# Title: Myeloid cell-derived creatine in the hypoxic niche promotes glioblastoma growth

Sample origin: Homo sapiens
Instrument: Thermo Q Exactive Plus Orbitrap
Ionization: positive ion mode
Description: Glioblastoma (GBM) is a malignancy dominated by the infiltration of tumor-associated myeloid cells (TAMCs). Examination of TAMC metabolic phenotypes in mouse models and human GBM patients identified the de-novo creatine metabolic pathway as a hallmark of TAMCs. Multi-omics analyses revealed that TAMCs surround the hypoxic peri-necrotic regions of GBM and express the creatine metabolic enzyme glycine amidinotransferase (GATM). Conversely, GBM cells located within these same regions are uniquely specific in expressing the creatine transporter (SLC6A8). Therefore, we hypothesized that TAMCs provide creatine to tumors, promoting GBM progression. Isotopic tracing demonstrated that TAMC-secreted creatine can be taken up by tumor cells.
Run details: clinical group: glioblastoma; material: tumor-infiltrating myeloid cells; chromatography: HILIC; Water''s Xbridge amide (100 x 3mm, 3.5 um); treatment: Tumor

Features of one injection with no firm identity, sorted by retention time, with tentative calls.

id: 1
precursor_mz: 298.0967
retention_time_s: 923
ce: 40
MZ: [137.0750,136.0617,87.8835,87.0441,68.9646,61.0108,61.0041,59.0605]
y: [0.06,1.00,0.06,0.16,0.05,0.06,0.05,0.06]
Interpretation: Likely 5'-methylthioadenosine, CSCC1OC(n2cnc3c(N)ncnc32)C(O)C1O or a close isomer (C11H15N5O3S, [M+H]+). (p = 0.75).
Annotated peaks: m/z 59.0605 C2H7N2+ | m/z 61.0108 C2H5S+ | m/z 87.0441 C4H7O2+ | m/z 136.0617 C5H6N5+ loss of C6H10O3S
Ranked candidates for C11H15N5O3S [M+H]+: 5'-methylthioadenosine, CSCC1OC(n2cnc3c(N)ncnc32)C(O)C1O 22% | none of these 78%

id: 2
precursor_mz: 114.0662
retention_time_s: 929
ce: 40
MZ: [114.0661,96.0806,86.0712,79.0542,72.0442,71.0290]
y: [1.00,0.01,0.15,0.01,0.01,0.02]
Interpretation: C4H8N3O+; most likely C4H7N3O as [M+H]+. No structure assigned. (p = 0.89).
Annotated peaks: m/z 72.0442 C3H6NO+ loss of CH2N2 | m/z 86.0712 C3H8N3+ loss of CO | m/z 114.0661 precursor
Ranked candidates for C4H7N3O [M+H]+: Creatinine, Cn1cc(O)nc1N 12% | none of these 88%

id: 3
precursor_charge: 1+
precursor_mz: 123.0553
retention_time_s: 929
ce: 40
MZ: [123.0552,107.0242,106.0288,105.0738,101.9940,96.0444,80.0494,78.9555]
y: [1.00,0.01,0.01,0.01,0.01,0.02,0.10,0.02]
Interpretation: Likely Nicotinamide, NC(=O)c1cccnc1 or a close isomer (C6H6N2O, [M+H]+). Likely class: Pyridines and derivatives. (p = 0.74).
Annotated peaks: m/z 80.0494 C5H6N+ loss of HNCO | m/z 96.0444 C5H6NO+ loss of HCN | m/z 106.0288 C6H4NO+ loss of NH3 | m/z 107.0242 C5H3N2O+ loss of CH4 | m/z 123.0552 precursor
Ranked candidates for C6H6N2O [M+H]+: Nicotinamide, NC(=O)c1cccnc1 46% | none of these 54%

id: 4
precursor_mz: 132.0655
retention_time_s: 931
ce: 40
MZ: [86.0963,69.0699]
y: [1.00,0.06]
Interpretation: Tentative composition C5H10NO3+. This spectrum alone may not be enough to confirm it. Some main peaks are unassigned, so the spectrum may be mixed. The spectrum may be mixed.

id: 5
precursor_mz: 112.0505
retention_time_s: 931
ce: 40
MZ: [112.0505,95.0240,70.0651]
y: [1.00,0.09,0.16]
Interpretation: C4H6N3O+; most likely C4H5N3O as [M+H]+. No structure assigned.

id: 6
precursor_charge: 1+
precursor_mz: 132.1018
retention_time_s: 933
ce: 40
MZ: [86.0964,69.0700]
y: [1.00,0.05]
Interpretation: [M+H]+ of C6H13NO2; a weak lead is Isoleucine, CCC(C)C(N)C(=O)O or something close to it. Likely class: Carboxylic acids and derivatives. (p = 0.53).
Annotated peaks: m/z 69.0700 C5H9+ loss of CH5NO2 | m/z 86.0964 C5H12N+ loss of CH2O2
Ranked candidates for C6H13NO2 [M+H]+: Isoleucine, CCC(C)C(N)C(=O)O 53% | Leucine, CC(C)CC(N)C(=O)O 9% | Norleucine, CCCCC(N)C(=O)O 3% | none of these 35%

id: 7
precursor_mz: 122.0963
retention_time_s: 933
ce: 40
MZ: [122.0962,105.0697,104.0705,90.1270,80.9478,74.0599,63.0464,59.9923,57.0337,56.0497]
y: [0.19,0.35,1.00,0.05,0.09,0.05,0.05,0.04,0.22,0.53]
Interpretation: Ion formula C8H12N+; adduct and structure open. The spectrum may be mixed.

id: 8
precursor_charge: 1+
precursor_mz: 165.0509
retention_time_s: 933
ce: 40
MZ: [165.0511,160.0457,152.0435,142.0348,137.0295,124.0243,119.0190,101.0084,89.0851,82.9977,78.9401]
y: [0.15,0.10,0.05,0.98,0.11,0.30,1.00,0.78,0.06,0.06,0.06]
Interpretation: Likely magnesium adduct ion: MgC6H9N2O2+. (p = 0.94)

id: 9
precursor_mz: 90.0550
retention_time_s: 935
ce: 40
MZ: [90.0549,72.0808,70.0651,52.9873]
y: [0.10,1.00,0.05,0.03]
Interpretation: Ion formula C3H8NO2+; adduct and structure open. Some main peaks are unassigned, so the spectrum may be mixed.

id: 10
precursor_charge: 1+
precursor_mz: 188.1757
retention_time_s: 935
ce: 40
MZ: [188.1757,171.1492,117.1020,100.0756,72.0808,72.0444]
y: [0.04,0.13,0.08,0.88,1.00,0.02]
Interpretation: Likely N8-Acetylspermidine, CC(=O)NCCCCNCCCN or a close isomer (C9H21N3O, [M+H]+). Likely class: Carboximidic acids and derivatives. (p = 0.71).
Annotated peaks: m/z 72.0808 C4H10N+ loss of C5H12N2O | m/z 100.0756 C5H10NO+ loss of C4H12N2 | m/z 117.1020 C5H13N2O+ loss of C4H9N | m/z 171.1492 C9H19N2O+ loss of NH3 | m/z 188.1757 precursor
Ranked candidates for C9H21N3O [M+H]+: N1-Acetylspermidine, CC(=O)NCCCNCCCCN 30% | N8-Acetylspermidine, CC(=O)NCCCCNCCCN 6% | none of these 64%

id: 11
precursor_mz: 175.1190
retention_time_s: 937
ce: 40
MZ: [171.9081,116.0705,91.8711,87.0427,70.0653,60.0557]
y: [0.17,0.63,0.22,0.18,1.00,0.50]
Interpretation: [M+H]+ of C6H14N4O2; best candidate, uncertain: Arginine, NC(N)=NCCCC(N)C(=O)O. Likely class: Carboxylic acids and derivatives. (p = 0.66) The spectrum may be mixed.
Annotated peaks: m/z 70.0653 C4H8N+ loss of C2H7N3O2 | m/z 116.0705 C5H10NO2+ loss of CH5N3
Ranked candidates for C6H14N4O2 [M+H]+: Arginine, NC(N)=NCCCC(N)C(=O)O 66% | none of these 34%

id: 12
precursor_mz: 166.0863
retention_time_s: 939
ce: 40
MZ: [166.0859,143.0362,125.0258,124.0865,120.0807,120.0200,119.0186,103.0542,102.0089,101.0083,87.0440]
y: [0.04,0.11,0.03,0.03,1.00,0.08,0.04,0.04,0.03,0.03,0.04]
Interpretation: Likely Phenylalanine, NC(Cc1ccccc1)C(=O)O or a close isomer (C9H11NO2, [M+H]+). (p = 0.71) The spectrum may be mixed.
Annotated peaks: m/z 103.0542 C8H7+ loss of CH5NO2 | m/z 120.0807 C8H10N+ loss of CH2O2 | m/z 166.0859 precursor
Ranked candidates for C9H11NO2 [M+H]+: Phenylalanine, NC(Cc1ccccc1)C(=O)O 45% | none of these 55%

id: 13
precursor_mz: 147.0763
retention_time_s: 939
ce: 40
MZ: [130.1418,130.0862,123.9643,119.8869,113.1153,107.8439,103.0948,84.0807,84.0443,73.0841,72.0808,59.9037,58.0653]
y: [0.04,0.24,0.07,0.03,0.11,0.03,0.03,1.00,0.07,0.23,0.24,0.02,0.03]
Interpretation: Ion formula C5H11N2O3+; adduct and structure open. A better scan would help confirm this. The spectrum may be mixed.

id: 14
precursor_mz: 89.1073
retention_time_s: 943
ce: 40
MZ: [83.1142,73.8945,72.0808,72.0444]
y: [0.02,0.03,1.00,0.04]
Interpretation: C4H13N2+; most likely C4H12N2 as [M+H]+. No structure assigned. Likely class: Organonitrogen compounds. (p = 0.75).
Annotated peaks: m/z 72.0808 C4H10N+ loss of NH3
Ranked candidates for C4H12N2 [M+H]+: Putrescine, NCCCCN 8% | N'-methylpropane-1,3-diamine, CNCCCN 5% | 1,1-Dimethylethylenediamine, CN(C)CCN 4% | N-Ethylethylenediamine, CCNCCN 4% | none of these 79%

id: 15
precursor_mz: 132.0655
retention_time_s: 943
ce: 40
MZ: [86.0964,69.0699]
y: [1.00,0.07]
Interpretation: Tentative composition C5H10NO3+. This spectrum alone may not be enough to confirm it. Some main peaks are unassigned, so the spectrum may be mixed. The spectrum may be mixed.

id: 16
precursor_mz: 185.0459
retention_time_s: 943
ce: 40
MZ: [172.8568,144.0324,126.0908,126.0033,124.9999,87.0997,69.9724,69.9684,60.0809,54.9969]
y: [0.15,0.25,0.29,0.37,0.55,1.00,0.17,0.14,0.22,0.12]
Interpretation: No confident match or formula. The spectrum may be mixed.

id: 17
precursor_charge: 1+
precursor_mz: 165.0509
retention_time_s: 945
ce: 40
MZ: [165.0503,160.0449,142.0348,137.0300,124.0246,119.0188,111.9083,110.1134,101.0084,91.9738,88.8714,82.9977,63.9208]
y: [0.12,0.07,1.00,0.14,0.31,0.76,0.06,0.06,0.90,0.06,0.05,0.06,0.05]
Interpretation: Likely magnesium adduct ion: MgC6H9N2O2+. (p = 0.94)

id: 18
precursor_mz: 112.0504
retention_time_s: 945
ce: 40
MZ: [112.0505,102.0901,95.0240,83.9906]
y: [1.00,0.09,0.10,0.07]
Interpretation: C4H6N3O+; most likely C4H5N3O as [M+H]+. No structure assigned.

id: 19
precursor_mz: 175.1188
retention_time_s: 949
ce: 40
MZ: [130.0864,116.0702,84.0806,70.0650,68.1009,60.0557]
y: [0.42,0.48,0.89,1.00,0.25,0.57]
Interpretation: [M+H]+ of C6H14N4O2; best candidate, uncertain: Arginine, NC(N)=NCCCC(N)C(=O)O. Likely class: Carboxylic acids and derivatives. A better scan would help confirm this. (p = 0.65) The spectrum may be mixed.
Annotated peaks: m/z 70.0650 C4H8N+ loss of C2H7N3O2 | m/z 84.0806 C5H10N+ loss of CH5N3O2 | m/z 116.0702 C5H10NO2+ loss of CH5N3
Ranked candidates for C6H14N4O2 [M+H]+: Arginine, NC(N)=NCCCC(N)C(=O)O 65% | none of these 35%
